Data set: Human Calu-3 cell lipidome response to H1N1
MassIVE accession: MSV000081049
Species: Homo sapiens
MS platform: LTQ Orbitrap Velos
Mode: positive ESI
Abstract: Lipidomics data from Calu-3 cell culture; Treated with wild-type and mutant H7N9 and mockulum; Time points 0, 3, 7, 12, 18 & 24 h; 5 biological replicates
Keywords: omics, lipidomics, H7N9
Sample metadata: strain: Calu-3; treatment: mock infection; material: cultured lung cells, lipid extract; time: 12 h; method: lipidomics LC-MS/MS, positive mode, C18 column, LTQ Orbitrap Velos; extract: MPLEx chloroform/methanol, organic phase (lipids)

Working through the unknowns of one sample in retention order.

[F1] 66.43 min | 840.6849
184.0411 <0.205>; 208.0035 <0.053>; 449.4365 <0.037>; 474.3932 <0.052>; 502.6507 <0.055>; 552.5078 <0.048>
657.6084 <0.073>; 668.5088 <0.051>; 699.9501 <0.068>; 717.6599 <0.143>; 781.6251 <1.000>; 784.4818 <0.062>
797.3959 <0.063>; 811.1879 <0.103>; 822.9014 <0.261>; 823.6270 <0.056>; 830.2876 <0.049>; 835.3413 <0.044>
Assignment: Best ion formula, uncertain: C49H95NO7P+.

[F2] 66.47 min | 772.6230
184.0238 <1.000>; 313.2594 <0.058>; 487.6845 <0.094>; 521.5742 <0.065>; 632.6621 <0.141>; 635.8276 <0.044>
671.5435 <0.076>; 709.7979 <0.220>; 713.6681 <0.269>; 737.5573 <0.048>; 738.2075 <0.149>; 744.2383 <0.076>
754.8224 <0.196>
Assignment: Best ion formula, uncertain: C44H87NO7P+.

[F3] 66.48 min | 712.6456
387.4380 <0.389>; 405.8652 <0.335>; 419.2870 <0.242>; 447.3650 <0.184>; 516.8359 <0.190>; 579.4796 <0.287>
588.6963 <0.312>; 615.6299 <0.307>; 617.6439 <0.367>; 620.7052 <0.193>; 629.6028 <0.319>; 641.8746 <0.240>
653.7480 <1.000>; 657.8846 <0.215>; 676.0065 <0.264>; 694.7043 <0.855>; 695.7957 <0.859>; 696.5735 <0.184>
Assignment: Best ion formula, uncertain: C43H86NO6+.

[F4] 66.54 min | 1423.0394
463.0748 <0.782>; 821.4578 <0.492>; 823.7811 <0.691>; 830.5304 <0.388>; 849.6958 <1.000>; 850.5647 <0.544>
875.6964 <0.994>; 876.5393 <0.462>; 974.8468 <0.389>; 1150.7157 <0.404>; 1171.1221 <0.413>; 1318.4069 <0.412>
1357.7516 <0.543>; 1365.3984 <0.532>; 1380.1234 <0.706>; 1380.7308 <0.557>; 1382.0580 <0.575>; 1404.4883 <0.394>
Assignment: Best ion formula, uncertain: C77H150NO17P2+.

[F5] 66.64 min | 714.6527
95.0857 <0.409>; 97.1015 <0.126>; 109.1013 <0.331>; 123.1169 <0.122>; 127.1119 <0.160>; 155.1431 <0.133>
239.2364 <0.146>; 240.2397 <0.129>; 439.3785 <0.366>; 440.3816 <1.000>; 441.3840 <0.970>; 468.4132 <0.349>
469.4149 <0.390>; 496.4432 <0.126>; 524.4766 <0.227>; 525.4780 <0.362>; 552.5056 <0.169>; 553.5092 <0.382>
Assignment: Low-mass fragments fit 155.1431 C10H19O+, 127.1119 C8H15O+, 123.1169 C9H15+, 109.1013 C8H13+, 97.1015 C7H13+, 95.0857 C7H11+. No formula scored well. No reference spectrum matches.

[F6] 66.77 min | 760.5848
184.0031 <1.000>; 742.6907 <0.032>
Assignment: Best ion formula, uncertain: C42H83NO8P+. This scan alone may not settle the call.

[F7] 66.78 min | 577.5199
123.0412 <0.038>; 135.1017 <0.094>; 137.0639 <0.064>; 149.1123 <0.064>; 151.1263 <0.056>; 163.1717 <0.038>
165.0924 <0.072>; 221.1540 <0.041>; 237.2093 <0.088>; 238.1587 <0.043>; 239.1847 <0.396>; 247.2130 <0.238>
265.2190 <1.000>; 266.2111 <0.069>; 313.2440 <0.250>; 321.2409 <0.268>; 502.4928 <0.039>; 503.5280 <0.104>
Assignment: Ion formula C37H69O4+; adduct and structure open. This scan alone may not settle the call.

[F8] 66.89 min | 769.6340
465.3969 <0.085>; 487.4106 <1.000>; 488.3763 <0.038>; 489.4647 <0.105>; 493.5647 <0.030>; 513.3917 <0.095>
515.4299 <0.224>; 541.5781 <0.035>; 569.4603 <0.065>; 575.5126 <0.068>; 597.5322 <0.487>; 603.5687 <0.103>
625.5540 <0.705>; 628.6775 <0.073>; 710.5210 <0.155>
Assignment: Ion C47H86NaO6+, likely [M+Na]+ of C47H86O6; structure open. Likely class: Glycerolipids. This scan alone may not settle the call.
Assigned peaks: 487.4106 = C30H56NaO3+; 513.3917 = C31H54NaO4+; 515.4299 = C30H59O6+

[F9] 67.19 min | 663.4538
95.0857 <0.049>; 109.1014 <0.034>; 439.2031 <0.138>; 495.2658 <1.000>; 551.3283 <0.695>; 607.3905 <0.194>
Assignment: Likely Tris(2,4-di-tert-butylphenyl)phosphate, CC(C)(C)c1ccc(OP(=O)(Oc2ccc(C(C)(C)C)cc2C(C)(C)C)Oc2ccc(C(C)(C)C)cc2C(C)(C)C)c(C(C)(C)C)c1 (C42H63O4P, [M+H]+).
Ranked candidates for C42H63O4P [M+H]+: Tris(2,4-di-tert-butylphenyl)phosphate, CC(C)(C)c1ccc(OP(=O)(Oc2ccc(C(C)(C)C)cc2C(C)(C)C)Oc2ccc(C(C)(C)C)cc2C(C)(C)C)c(C(C)(C)C)c1, p=0.80; tris(3,5-ditert-butylphenyl) phosphate, CC(C)(C)c1cc(OP(=O)(Oc2cc(C(C)(C)C)cc(C(C)(C)C)c2)Oc2cc(C(C)(C)C)cc(C(C)(C)C)c2)cc(C(C)(C)C)c1, p=0.04; other, p=0.16
Assigned peaks: 95.0857 = C7H11+; 439.2031 = C26H32O4P+; 495.2658 = C30H40O4P+; 551.3283 = C34H48O4P+; 607.3905 = C38H56O4P+ (loss of C4H8)

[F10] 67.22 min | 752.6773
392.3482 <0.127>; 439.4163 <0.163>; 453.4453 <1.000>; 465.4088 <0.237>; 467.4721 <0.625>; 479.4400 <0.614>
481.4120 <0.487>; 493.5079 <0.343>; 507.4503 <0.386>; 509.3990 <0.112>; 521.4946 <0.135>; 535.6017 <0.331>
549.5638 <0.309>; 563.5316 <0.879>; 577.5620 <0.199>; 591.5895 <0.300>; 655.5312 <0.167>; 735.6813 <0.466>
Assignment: Best ion formula, uncertain: C46H90NO6+.

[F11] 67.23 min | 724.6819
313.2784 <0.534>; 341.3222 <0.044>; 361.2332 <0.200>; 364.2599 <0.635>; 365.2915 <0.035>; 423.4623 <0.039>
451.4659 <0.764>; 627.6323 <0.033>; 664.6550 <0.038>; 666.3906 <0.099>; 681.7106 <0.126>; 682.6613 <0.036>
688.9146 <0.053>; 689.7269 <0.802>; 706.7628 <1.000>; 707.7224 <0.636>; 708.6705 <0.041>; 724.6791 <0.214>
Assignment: Best ion formula, uncertain: C45H90NO5+. Much of the strong signal is not assigned to this ion.

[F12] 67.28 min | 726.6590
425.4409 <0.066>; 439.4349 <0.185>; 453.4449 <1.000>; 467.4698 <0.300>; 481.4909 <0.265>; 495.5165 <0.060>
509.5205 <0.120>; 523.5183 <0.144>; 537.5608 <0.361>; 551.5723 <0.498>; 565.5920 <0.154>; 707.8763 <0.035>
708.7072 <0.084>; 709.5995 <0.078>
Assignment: Ion formula C44H88NO6+; adduct and structure open. This scan alone may not settle the call.

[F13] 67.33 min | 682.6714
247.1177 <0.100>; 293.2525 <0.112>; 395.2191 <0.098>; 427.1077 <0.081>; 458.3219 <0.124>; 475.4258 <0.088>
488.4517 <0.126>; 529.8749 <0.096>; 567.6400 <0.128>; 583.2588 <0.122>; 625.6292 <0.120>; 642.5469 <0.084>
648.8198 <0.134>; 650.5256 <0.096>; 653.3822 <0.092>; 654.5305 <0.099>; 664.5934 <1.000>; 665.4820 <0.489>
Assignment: Best ion formula, uncertain: C43H88NO4+. This scan alone may not settle the call.

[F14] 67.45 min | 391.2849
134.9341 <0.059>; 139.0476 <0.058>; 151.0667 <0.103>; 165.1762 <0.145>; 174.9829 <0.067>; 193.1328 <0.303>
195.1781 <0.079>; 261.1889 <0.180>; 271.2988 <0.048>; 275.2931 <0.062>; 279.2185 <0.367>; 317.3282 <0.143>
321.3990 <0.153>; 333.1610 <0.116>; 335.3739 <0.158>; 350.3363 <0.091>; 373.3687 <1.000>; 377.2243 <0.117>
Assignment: Best ion formula, uncertain: C24H39O4+. This scan alone may not settle the call. Much of the strong signal is not assigned to this ion.

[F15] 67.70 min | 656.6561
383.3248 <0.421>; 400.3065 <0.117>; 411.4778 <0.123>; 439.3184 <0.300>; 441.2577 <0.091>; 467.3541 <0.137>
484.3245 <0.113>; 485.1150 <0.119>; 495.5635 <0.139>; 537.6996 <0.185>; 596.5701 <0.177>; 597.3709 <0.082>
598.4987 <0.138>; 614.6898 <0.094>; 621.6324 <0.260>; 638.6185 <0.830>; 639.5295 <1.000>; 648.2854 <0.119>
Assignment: Best ion formula, uncertain: C41H86NO4+. This scan alone may not settle the call.

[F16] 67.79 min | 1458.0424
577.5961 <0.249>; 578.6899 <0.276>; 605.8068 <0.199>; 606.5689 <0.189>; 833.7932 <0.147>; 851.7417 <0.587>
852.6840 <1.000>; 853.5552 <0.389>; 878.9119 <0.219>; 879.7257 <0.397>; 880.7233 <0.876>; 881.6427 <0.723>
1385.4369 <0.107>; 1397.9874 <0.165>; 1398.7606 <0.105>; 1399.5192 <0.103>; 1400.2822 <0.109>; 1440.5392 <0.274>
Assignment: Best ion formula, uncertain: C81H151O17P2+. This ion alone may not settle the call. Much of the strong signal is not assigned to this ion.

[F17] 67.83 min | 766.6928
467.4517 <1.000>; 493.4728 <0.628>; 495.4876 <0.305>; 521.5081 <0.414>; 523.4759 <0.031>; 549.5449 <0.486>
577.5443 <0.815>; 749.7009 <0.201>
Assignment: Ion formula C47H92NO6+; adduct and structure open. This scan alone may not settle the call.

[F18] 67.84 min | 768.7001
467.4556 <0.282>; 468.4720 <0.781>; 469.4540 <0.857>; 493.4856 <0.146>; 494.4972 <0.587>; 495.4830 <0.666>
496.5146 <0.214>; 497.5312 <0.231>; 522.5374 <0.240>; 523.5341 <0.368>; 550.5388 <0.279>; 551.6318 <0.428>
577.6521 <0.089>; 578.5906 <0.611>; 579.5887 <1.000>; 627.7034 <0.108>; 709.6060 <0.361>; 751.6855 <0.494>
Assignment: Ion formula C47H92NO6+; adduct and structure open. What was isolated is the M+2 isotope of that ion.

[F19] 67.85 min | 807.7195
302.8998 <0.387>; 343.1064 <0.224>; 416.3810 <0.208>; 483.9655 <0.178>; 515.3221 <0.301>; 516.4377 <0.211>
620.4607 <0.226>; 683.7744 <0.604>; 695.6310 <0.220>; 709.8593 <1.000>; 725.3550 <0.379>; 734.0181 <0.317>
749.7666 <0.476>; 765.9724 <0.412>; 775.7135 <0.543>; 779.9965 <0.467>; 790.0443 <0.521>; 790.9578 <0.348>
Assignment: Best ion formula, uncertain: C49H95N2O6+. This ion alone may not settle the call.

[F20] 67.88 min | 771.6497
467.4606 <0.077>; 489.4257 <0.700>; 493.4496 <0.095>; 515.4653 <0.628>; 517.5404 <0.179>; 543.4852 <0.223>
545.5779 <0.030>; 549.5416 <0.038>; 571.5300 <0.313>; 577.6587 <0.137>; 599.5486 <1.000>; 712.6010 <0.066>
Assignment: Ion formula C47H88NaO6+; adduct and structure open. Likely class: Glycerolipids. This scan alone may not settle the call.
Assigned peaks: 489.4257 = C30H58NaO3+; 515.4653 = C31H63O5+; 571.5300 = C35H71O5+

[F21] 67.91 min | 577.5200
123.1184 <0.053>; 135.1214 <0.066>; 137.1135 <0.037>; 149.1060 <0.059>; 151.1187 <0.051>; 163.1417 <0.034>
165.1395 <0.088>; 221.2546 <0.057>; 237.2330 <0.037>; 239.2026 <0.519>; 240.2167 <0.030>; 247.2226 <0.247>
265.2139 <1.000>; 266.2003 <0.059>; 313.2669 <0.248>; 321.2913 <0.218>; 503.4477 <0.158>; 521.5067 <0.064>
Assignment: Ion formula C37H69O4+; adduct and structure open. This scan alone may not settle the call.

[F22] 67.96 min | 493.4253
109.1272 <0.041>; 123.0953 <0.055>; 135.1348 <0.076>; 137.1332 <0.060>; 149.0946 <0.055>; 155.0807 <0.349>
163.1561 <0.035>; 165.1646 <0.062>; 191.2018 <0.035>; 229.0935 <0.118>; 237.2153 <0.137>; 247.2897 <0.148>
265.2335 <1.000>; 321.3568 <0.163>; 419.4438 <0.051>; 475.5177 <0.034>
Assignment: Ion formula C31H57O4+; adduct and structure open. This scan alone may not settle the call.

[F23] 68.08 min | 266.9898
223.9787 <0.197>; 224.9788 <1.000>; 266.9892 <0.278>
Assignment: Likely inorganic or metal-containing ion.

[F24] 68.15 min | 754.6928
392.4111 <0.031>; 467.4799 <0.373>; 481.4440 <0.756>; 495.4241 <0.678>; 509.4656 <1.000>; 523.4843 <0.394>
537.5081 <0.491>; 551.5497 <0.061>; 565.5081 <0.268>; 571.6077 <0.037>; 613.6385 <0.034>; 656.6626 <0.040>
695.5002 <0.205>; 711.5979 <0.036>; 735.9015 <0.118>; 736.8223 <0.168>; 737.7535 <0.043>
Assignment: Best ion formula, uncertain: C46H92NO6+.

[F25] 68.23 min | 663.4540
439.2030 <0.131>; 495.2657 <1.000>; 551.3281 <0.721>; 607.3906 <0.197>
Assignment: Likely Tris(2,4-di-tert-butylphenyl)phosphate, CC(C)(C)c1ccc(OP(=O)(Oc2ccc(C(C)(C)C)cc2C(C)(C)C)Oc2ccc(C(C)(C)C)cc2C(C)(C)C)c(C(C)(C)C)c1 (C42H63O4P, [M+H]+).
Ranked candidates for C42H63O4P [M+H]+: Tris(2,4-di-tert-butylphenyl)phosphate, CC(C)(C)c1ccc(OP(=O)(Oc2ccc(C(C)(C)C)cc2C(C)(C)C)Oc2ccc(C(C)(C)C)cc2C(C)(C)C)c(C(C)(C)C)c1, p=0.80; tris(3,5-ditert-butylphenyl) phosphate, CC(C)(C)c1cc(OP(=O)(Oc2cc(C(C)(C)C)cc(C(C)(C)C)c2)Oc2cc(C(C)(C)C)cc(C(C)(C)C)c2)cc(C(C)(C)C)c1, p=0.04; other, p=0.16
Assigned peaks: 439.2030 = C26H32O4P+; 495.2657 = C30H40O4P+; 551.3281 = C34H48O4P+; 607.3906 = C38H56O4P+ (loss of C4H8)
